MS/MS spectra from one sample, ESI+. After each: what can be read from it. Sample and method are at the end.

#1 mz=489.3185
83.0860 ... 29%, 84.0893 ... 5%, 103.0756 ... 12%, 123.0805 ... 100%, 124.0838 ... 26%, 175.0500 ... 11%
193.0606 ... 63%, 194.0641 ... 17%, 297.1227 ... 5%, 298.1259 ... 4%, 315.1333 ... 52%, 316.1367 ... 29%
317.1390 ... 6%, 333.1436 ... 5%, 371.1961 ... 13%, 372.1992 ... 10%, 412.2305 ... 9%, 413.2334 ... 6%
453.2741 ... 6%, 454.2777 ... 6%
Best ion formula, uncertain: C27H42N3O5+. The selected precursor is its M+1 isotope peak. Estimated probability 0.56. RT = 367 s

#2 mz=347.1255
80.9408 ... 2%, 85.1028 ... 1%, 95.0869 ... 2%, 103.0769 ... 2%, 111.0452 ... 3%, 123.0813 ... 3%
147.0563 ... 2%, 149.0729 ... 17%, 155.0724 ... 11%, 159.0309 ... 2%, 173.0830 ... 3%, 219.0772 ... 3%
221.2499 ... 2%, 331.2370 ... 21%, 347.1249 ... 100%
The ion is C20H20NaO4+. Another ion of the same compound would help confirm this. RT = 368 s

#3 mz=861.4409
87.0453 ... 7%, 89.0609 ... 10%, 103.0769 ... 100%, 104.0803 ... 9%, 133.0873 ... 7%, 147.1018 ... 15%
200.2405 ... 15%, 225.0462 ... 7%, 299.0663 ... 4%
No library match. No confident formula. By mass alone: 103.0769 C5H11O2+, 89.0609 C4H9O2+, 87.0453 C4H7O2+. RT = 647 s

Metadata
Sample origin: Homo sapiens
Acquired on: Q Exactive
Preparation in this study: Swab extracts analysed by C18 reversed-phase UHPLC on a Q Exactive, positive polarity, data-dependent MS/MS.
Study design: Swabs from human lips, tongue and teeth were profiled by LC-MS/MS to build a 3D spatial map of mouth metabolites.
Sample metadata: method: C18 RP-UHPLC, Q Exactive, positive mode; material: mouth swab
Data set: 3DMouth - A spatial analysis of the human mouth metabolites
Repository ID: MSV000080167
